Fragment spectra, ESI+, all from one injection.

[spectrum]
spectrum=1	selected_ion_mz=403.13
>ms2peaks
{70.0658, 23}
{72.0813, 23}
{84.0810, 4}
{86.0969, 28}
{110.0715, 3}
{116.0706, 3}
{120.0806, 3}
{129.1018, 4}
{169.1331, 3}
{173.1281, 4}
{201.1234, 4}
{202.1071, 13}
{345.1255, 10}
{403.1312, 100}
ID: By mass alone: 120.0806 C8H10N+, 116.0706 C5H10NO2+, 110.0715 C5H8N3+, 86.0969 C5H12N+, 84.0810 C5H10N+, 72.0813 C4H10N+, 70.0658 C4H8N+. Often a marker: 86.0969 (leucine or isoleucine immonium), 70.0658 (proline immonium); isomers are possible. Retention 6.6 min.

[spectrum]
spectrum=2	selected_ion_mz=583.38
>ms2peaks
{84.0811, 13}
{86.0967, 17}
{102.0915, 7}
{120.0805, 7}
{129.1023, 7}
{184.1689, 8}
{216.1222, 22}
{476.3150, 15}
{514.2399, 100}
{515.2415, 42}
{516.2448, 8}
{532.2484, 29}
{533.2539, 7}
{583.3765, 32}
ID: By mass alone: 129.1023 C6H13N2O+, 102.0915 C5H12NO+, 86.0967 C5H12N+, 84.0811 C5H10N+. Often a marker: 86.0967 (leucine or isoleucine immonium); isomers are possible. Retention 6.6 min.

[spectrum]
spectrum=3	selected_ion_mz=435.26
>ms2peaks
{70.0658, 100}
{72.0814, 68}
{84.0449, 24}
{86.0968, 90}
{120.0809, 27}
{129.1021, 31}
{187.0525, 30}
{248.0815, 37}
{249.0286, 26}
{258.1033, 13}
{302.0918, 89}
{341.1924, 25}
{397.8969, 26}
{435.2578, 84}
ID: By mass alone: 120.0809 C8H10N+, 86.0968 C5H12N+, 84.0449 C4H6NO+, 72.0814 C4H10N+, 70.0658 C4H8N+. Often a marker: 120.0809 (phenylalanine immonium), 86.0968 (leucine or isoleucine immonium), 84.0449 (glutamate or glutamine fragment); isomers are possible. Retention 6.6 min.

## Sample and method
Species: Theonella swinhoei
MS platform: Q Exactive
Preparation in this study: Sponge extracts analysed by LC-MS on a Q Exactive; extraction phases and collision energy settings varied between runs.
Dataset: Theonella swinhoei (white chemotype)
